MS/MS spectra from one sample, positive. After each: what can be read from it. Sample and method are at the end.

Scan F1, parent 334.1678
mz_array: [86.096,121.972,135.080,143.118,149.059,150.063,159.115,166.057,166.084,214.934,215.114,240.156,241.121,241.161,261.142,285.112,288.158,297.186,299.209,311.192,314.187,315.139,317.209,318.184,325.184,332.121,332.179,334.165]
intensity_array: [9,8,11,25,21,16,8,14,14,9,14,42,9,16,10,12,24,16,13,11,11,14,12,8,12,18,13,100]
Ion formula C15H28NO5S+; adduct and structure open. A better scan would help confirm this. RT = 2.8 min

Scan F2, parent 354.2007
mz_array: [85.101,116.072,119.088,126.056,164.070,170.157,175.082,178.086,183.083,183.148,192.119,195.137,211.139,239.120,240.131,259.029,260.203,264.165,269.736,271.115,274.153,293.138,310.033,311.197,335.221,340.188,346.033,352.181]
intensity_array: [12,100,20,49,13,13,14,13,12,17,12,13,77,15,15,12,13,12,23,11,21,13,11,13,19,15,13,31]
Tentative composition C17H28N3O5+. A better scan would help confirm this. RT = 2.8 min

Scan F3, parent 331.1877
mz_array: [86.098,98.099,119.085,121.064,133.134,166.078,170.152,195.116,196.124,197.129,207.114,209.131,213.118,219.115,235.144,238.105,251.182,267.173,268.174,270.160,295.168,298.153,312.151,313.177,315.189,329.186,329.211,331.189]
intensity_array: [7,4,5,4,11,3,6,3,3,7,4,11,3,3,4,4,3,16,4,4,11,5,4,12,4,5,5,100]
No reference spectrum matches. No formula scored well. Neutral losses: H2O to 313.177, CH2O2 + H2O to 267.173. Low-mass fragments fit 133.134 C6H17N2O+, 119.085 C9H11+. RT = 2.7 min

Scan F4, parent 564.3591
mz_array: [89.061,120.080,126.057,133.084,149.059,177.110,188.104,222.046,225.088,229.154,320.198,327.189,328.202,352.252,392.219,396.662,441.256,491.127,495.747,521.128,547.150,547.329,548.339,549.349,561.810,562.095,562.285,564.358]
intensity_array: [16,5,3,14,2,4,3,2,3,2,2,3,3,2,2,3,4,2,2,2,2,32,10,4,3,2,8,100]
[M+NH4]+ of C24H50O13, probably dodecaethylene glycol, OCCOCCOCCOCCOCCOCCOCCOCCOCCOCCOCCOCCO. RT = 2.8 min.
Chance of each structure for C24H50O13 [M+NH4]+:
- dodecaethylene glycol, OCCOCCOCCOCCOCCOCCOCCOCCOCCOCCOCCOCCO 83%
- other 17%
Fragment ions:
- 564.358 = precursor
- 547.329 = C24H51O13+
- 177.110 = C8H17O4+
- 149.059 = C9H9O2+
- 89.061 = C4H9O2+

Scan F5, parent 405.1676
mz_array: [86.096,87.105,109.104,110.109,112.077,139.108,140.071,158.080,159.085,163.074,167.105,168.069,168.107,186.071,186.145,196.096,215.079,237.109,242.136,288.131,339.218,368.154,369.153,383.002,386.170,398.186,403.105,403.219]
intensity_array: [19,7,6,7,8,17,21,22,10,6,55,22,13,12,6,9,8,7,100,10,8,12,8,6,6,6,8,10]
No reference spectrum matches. No formula scored well. Low-mass fragments fit 140.071 C7H10NO2+, 86.096 C5H12N+. Commonly read as 86.096 (leucine or isoleucine immonium), though other structures fit. RT = 2.6 min

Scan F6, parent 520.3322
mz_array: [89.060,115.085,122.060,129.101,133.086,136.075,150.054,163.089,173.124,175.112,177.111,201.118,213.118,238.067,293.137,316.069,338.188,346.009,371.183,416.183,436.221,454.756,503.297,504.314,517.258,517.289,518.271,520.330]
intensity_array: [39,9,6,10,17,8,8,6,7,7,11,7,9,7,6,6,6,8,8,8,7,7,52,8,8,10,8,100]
Tentative composition C22H50NO12+. A better scan would help confirm this. RT = 2.7 min

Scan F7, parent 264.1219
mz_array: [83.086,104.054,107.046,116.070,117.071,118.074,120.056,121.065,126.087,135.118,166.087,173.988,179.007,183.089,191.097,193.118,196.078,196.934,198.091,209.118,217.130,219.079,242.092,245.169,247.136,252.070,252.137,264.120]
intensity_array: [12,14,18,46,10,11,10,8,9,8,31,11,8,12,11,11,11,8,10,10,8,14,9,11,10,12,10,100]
Ion C14H18NO4+, likely [M+H]+ of C14H17NO4; structure open. RT = 2.7 min

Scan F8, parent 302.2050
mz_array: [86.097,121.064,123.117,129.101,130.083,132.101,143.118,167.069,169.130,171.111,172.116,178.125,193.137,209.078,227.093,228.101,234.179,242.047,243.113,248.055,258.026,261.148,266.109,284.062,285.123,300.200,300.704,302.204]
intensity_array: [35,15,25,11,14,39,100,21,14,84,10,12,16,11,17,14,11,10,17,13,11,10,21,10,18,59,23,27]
Ion C14H28N3O4+, likely [M+H]+ of C14H27N3O4; structure open. A better scan would help confirm this. RT = 2.6 min.
Chance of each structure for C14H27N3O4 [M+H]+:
- Gly-Leu-Ile, CCC(C)C(NC(=O)C(CC(C)C)NC(=O)CN)C(=O)O 6%
- Gly-Leu-Leu, CC(C)CC(NC(=O)C(CC(C)C)NC(=O)CN)C(=O)O 5%
- CC(C)CC(N)C(=O)NCC(=O)NC(CC(C)C)C(=O)O 4%
- Gly-Ile-Leu, CCC(C)C(NC(=O)CN)C(=O)NC(CC(C)C)C(=O)O 4%
- Gly-Ile-Ile, CCC(C)C(NC(=O)C(NC(=O)CN)C(C)CC)C(=O)O 4%
- other 77%
Fragment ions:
- 302.204 = precursor
- 234.179 = C10H24N3O3+
- 171.111 = C8H15N2O2+
- 143.118 = C7H15N2O+
- 132.101 = C6H14NO2+
- 129.101 = C6H13N2O+
- 123.117 = C9H15+
- 121.064 = C8H9O+
- 86.097 = C5H12N+

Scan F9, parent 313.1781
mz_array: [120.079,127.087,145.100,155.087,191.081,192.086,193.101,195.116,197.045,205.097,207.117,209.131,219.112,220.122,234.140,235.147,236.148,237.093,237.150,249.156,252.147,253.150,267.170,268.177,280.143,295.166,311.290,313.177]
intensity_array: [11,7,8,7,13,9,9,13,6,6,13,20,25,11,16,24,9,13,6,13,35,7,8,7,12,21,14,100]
Ion C20H25O3+, likely [M+H]+ of C20H24O3; structure open. RT = 2.7 min

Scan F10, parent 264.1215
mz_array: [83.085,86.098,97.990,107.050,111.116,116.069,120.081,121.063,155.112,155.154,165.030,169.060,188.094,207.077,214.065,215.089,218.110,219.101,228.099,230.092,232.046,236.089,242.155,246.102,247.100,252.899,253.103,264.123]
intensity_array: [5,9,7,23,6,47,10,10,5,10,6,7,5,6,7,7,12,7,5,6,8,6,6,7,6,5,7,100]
Ion C14H18NO4+, likely [M+H]+ of C14H17NO4; structure open. RT = 2.6 min

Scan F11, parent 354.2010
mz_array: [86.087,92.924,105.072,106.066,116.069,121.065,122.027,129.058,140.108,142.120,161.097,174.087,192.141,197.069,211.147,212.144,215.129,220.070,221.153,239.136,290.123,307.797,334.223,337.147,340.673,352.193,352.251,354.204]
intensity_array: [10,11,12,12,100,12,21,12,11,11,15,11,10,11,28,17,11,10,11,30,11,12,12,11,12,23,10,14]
Tentative composition C17H28N3O5+. A better scan would help confirm this. RT = 2.8 min.
Fragment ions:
- 354.204 = precursor
- 239.136 = C12H19N2O3+
- 221.153 = C14H21O2+
- 212.144 = C15H18N+
- 211.147 = C16H19+
- 174.087 = C6H12N3O3+
- 161.097 = C11H13O+
- 140.108 = C8H14NO+
- 121.065 = C8H9O+
- 116.069 = C5H10NO2+
- 106.066 = C7H8N+

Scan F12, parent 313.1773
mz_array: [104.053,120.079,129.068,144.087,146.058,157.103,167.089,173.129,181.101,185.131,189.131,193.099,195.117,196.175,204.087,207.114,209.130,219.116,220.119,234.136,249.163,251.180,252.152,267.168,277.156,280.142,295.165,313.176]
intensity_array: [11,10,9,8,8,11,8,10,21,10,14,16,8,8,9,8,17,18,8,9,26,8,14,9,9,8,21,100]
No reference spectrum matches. No formula scored well. Neutral losses: H2O to 295.165, 2 H2O to 277.156. RT = 2.7 min

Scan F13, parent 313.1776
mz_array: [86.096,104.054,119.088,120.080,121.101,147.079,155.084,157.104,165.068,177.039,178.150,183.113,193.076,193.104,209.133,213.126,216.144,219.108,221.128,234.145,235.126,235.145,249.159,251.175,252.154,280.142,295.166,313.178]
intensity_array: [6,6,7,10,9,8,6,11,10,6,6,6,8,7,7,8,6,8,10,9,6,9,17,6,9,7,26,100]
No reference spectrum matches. No formula scored well. Neutral losses: H2O to 295.166. Low-mass fragments fit 121.101 C9H13+, 120.080 C8H10N+, 86.096 C5H12N+. Commonly read as 120.080 (phenylalanine immonium), 86.096 (leucine or isoleucine immonium), though other structures fit. RT = 2.7 min

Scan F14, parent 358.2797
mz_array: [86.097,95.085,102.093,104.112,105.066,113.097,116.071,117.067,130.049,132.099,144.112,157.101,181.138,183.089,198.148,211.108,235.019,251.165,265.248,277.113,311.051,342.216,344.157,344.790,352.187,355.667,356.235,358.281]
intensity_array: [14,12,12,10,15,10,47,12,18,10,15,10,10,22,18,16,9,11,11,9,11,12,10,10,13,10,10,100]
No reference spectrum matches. No formula scored well. Low-mass fragments fit 157.101 C12H13+, 144.112 C6H14N3O+, 116.071 C5H10NO2+, 95.085 C7H11+, 86.097 C5H12N+. Commonly read as 86.097 (leucine or isoleucine immonium), though other structures fit. RT = 2.8 min

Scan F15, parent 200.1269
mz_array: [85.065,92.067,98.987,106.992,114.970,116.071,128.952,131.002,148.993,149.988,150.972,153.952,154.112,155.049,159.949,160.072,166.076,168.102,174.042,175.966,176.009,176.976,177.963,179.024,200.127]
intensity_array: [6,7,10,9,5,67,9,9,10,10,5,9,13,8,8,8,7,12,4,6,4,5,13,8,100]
Ion C10H18NO3+, likely [M+H]+ of C10H17NO3; structure open. RT = 2.9 min

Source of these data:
Organism or sample type: Mus musculus
Acquired on: maXis
Preparation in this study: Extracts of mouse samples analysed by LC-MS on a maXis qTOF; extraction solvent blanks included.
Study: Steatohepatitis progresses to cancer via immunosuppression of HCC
Tags: HCC, NAFLD, NASH
Repository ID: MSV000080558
